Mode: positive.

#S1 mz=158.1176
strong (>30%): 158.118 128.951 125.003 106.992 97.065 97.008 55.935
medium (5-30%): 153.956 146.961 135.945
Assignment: Composition C8H16NO2+; not identified further. A better scan would help confirm this. Much of the strong signal is not assigned to this ion. Retention time: 1.9 min.

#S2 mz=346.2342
strong (>30%): 199.181 [C11H23N2O+ (loss of C5H9NO4)] 86.097 [C5H12N+]
medium (5-30%): 233.151 [C10H21N2O4+ (loss of C6H11NO)] 227.175 [C12H23N2O2+ (loss of C4H9NO3)] 215.139 [C10H19N2O3+ (loss of C6H13NO2)] 129.102 [C6H13N2O+] 104.053 84.081 [C5H10N+] 72.081 [C4H10N+] 70.066 [C4H8N+]
Assignment: Tentatively Leu-Leu-Thr, CC(C)CC(N)C(=O)NC(CC(C)C)C(=O)NC(C(=O)O)C(C)O or a related isomer (C16H31N3O5, [M+H]+). Class: Polypeptides. Retention time: 1.9 min.

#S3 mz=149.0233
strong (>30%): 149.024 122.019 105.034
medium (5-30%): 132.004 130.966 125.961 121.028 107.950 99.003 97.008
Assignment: Composition C8H5O3+; not identified further. A better scan would help confirm this. Retention time: 1.9 min.

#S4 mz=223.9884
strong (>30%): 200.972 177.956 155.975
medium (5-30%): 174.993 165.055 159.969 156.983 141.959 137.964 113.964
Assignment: Likely inorganic or metal-containing ion. Retention time: 1.9 min.

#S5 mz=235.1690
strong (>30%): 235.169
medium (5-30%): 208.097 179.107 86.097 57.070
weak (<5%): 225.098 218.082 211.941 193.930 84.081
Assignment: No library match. No confident formula. Neutral losses: C4H8 to 179.107. By mass alone: 86.097 C5H12N+, 84.081 C5H10N+, 57.070 C4H9+. Retention time: 1.8 min.

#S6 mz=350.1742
strong (>30%): 173.129 [C8H17N2O2+ (loss of C6H11NO3S)] 86.097 [C5H12N+]
medium (5-30%): 201.123 [C9H17N2O3+ (loss of C5H11NO2S)] 150.058 [C5H12NO2S+] 129.102 [C6H13N2O+] 128.107 [C7H14NO+] 87.055 [C3H7N2O+] 84.081 [C5H10N+] 72.081 [C4H10N+] 60.045 [C2H6NO+]
Assignment: Likely formula C14H27N3O5S ([M+H]+, ion C14H28N3O5S+). Class: Carboxylic acids and derivatives. Retention time: 1.9 min.
Candidates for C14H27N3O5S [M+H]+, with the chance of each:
- Ser-Ile-Met, CCC(C)C(NC(=O)C(N)CO)C(=O)NC(CCSC)C(=O)O, p=0.30
- Ser-Leu-Met, CSCCC(NC(=O)C(CC(C)C)NC(=O)C(N)CO)C(=O)O, p=0.16
- other, p=0.54

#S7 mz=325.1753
strong (>30%): 325.176 [precursor]
medium (5-30%): 280.164 225.123 [C11H17N2O3+ (loss of C5H8O2)] 220.119 207.113 [C11H15N2O2+ (loss of C5H10O3)] 101.060 [C5H9O2+] 86.097 [C5H12N+] 84.081 [C5H10N+] 70.065 [C4H8N+]
weak (<5%): 129.102 [C6H13N2O+ (loss of C10H12O4)]
Assignment: Best ion formula, uncertain: C16H25N2O5+. This ion alone may not settle the call. Retention time: 1.8 min.

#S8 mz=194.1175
strong (>30%): 194.118 [precursor] 135.044 [C8H7O2+ (loss of C3H9N)]
medium (5-30%): 170.973 138.066 136.112 [C9H14N+ (loss of C2H2O2)] 89.060 58.066 [C3H8N+ (loss of C8H8O2)]
weak (<5%): 150.128 [C10H16N+ (loss of CO2)] 142.978 59.050 [C3H7O+ (loss of C8H9NO)]
Assignment: Best ion formula, uncertain: C11H16NO2+. Retention time: 1.9 min.
Candidates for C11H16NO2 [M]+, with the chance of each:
- (3-carboxyphenyl)methyl-trimethylazanium, C[N+](C)(C)Cc1cccc(C(=O)O)c1, p=0.41
- (4-carboxyphenyl)methyl-trimethylazanium, C[N+](C)(C)Cc1ccc(C(=O)O)cc1, p=0.05
- other, p=0.54

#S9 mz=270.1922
strong (>30%): 270.191 [precursor] 242.198 [C11H24N5O+ (loss of CO)] 183.149 [C10H19N2O+ (loss of C2H5N3O)] 157.109 [C6H13N4O+ (loss of C6H11NO)] 112.087 [C5H10N3+ (loss of C7H14N2O2)] 70.065 [C4H8N+]
medium (5-30%): 225.171 [C11H21N4O+ (loss of CH3NO)] 140.082 [C6H10N3O+ (loss of C6H14N2O)] 86.097 [C5H12N+ (loss of C7H12N4O2)] 84.081 [C5H10N+ (loss of C7H14N4O2)]
Assignment: Tentatively cyclo(L-Leu-Arg), CC(C)CC1NC(=O)C(CCCNC(=N)N)NC1=O or a related isomer (C12H23N5O2, [M+H]+). Class: Carboxylic acids and derivatives. Retention time: 2.0 min.
Candidates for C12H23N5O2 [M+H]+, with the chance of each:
- cyclo(L-Leu-Arg), CC(C)CC1NC(=O)C(CCCNC(=N)N)NC1=O, p=0.51
- CCC(C)C1NC(=O)C(CCCNC(=N)N)NC1=O (in silico), p=0.05
- other, p=0.44

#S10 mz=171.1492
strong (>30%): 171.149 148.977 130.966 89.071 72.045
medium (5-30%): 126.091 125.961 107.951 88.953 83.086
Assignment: Best ion formula, uncertain: C9H19N2O+. Possibly formed in the source. Retention time: 1.9 min.

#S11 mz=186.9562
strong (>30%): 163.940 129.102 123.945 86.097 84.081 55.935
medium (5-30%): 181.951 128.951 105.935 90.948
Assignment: Likely inorganic or metal-containing ion. Retention time: 1.8 min.

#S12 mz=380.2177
strong (>30%): 171.149 [C9H19N2O+] 72.081 [C4H10N+]
medium (5-30%): 199.144 [C10H19N2O2+ (loss of C9H11NO3)] 182.082 [C9H12NO3+ (loss of C10H18N2O2)] 129.102 [C6H13N2O+] 86.097 [C5H12N+] 84.081 [C5H10N+] 70.065 [C4H8N+]
Assignment: Likely Val-Val-Tyr, CC(C)C(N)C(=O)NC(C(=O)NC(Cc1ccc(O)cc1)C(=O)O)C(C)C or a close isomer (C19H29N3O5, [M+H]+). Class: Polypeptides. Retention time: 1.9 min.
Candidates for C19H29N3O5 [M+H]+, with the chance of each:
- Val-Val-Tyr, CC(C)C(N)C(=O)NC(C(=O)NC(Cc1ccc(O)cc1)C(=O)O)C(C)C, p=0.70
- other, p=0.30

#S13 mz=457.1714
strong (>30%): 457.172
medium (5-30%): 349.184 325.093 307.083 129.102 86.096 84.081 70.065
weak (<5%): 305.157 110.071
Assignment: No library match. No confident formula. By mass alone: 86.096 C5H12N+, 84.081 C5H10N+, 70.065 C4H8N+. Retention time: 2.0 min.

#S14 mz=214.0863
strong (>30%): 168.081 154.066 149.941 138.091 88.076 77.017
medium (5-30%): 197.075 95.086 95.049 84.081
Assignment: Likely formula C13H11NO2 ([M+H]+, ion C13H12NO2+). Retention time: 1.8 min.

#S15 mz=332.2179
strong (>30%): 187.144 [C9H19N2O2+ (loss of C6H11NO3)] 173.129 [C8H17N2O2+ (loss of C7H13NO3)]
medium (5-30%): 215.139 [C10H19N2O3+ (loss of C5H11NO2)] 201.124 [C9H17N2O3+ (loss of C6H13NO2)] 149.060 [C9H9O2+ (loss of C6H21N3O3)] 129.102 [C6H13N2O+] 101.071 [C4H9N2O+] 86.097 [C5H12N+] 74.060 [C3H8NO+] 72.081 [C4H10N+]
Assignment: Likely formula C15H29N3O5 ([M+H]+, ion C15H30N3O5+). Retention time: 2.0 min.
Candidates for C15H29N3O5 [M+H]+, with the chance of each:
- Thr-Val-Leu, CC(C)CC(NC(=O)C(NC(=O)C(N)C(C)O)C(C)C)C(=O)O, p=0.20
- Thr-Val-Ile, CCC(C)C(NC(=O)C(NC(=O)C(N)C(C)O)C(C)C)C(=O)O, p=0.14
- other, p=0.66

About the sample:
Species: Homo sapiens
Mass spectrometer: Q Exactive
Study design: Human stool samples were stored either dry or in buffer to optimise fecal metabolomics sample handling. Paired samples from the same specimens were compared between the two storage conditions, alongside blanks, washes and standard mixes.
Treatment: stored in buffer
Method: C18 RP UHPLC positive, Q Exactive
Material: stool
Project: Neurogerm Core buffer-stored samples.
MassIVE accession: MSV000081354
